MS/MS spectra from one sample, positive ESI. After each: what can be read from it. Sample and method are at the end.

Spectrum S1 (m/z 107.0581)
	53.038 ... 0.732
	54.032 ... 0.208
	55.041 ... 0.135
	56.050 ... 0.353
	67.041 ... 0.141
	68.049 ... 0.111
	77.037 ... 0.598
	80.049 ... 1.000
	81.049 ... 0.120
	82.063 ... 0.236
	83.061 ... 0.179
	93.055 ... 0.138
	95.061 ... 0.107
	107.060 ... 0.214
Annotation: Fragments with one fitting formula: 83.061 C4H7N2+, 56.050 C3H6N+. Formula: undetermined. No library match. It comes off at 0.6 min.

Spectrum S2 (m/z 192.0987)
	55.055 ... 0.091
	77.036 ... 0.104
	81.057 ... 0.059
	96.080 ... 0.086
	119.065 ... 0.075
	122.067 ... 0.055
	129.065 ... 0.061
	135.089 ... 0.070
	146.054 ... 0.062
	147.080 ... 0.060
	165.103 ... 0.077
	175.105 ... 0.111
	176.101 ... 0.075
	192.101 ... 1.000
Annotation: Fragments with one fitting formula: 55.055 C4H7+. Formula: undetermined. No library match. It comes off at 0.7 min.

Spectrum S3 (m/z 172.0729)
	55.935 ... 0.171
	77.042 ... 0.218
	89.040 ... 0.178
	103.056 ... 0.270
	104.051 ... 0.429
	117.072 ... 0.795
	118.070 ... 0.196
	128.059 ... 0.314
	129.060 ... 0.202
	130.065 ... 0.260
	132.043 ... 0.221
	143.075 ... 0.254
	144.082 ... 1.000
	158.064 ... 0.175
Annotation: Fragments with one fitting formula: 130.065 C9H8N+. Formula: undetermined. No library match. It comes off at 1.3 min.

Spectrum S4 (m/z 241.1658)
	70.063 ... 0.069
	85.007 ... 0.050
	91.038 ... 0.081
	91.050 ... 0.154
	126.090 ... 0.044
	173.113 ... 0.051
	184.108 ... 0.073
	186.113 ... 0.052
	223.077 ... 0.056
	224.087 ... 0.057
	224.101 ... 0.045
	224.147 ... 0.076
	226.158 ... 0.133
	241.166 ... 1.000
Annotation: Formula: undetermined. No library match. It comes off at 1.5 min.

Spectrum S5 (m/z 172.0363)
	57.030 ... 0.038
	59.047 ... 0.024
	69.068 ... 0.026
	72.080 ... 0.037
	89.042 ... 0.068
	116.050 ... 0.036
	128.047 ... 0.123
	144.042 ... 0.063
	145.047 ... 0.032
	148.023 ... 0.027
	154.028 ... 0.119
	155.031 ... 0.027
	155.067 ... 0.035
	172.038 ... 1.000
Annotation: Mass differences fit CO to 144.042, CO2 to 128.047. Fragments with one fitting formula: 116.050 C8H6N+. Formula: undetermined. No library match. It comes off at 1.6 min.

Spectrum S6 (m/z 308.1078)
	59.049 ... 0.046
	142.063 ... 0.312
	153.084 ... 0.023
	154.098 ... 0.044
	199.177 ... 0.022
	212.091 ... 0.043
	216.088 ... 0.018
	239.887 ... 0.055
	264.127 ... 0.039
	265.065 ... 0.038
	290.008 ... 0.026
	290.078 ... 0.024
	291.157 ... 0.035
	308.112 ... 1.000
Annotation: Fragments with one fitting formula: 59.049 C3H7O+. Ranked ion formulas (unconfirmed): C12H23NO4PS+ 0.14. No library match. It comes off at 1.7 min.

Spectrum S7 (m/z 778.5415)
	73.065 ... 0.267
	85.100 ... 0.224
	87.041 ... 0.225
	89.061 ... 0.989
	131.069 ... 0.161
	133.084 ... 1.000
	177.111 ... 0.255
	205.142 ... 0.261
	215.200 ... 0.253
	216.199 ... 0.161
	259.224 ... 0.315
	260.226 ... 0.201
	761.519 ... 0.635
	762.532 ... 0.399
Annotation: Mass differences fit NH3 to 761.519. Fragments with one fitting formula: 85.100 C6H13+. Formula: undetermined. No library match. It comes off at 2.2 min.

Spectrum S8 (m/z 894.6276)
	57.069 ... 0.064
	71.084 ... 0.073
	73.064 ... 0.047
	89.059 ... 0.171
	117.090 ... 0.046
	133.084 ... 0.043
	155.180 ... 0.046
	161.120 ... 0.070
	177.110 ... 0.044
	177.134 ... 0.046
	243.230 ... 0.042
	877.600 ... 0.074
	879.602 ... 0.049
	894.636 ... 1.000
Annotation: Mass differences fit NH3 to 877.600. Fragments with one fitting formula: 155.180 C11H23+, 89.059 C4H9O2+, 71.084 C5H11+, 57.069 C4H9+. Formula: undetermined. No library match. It comes off at 2.4 min.

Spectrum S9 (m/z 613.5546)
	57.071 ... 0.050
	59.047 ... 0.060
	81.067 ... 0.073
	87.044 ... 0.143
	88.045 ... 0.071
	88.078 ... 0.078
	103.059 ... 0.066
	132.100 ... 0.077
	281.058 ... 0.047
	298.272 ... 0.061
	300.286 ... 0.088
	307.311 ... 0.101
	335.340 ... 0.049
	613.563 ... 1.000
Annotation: Fragments with one fitting formula: 87.044 C4H7O2+, 57.071 C4H9+. Formula: undetermined. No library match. It comes off at 3.4 min.

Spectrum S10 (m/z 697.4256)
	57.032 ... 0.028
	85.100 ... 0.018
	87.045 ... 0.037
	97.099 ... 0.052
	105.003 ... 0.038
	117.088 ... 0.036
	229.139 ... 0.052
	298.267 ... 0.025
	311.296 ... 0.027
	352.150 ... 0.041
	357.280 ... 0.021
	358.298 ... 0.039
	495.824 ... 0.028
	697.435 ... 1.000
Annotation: Fragments with one fitting formula: 87.045 C4H7O2+, 85.100 C6H13+, 57.032 C3H5O+. Formula: undetermined. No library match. It comes off at 3.7 min.

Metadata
Organism or sample type: Antarctic bacteria
Instrument: Agilent QTOF
Study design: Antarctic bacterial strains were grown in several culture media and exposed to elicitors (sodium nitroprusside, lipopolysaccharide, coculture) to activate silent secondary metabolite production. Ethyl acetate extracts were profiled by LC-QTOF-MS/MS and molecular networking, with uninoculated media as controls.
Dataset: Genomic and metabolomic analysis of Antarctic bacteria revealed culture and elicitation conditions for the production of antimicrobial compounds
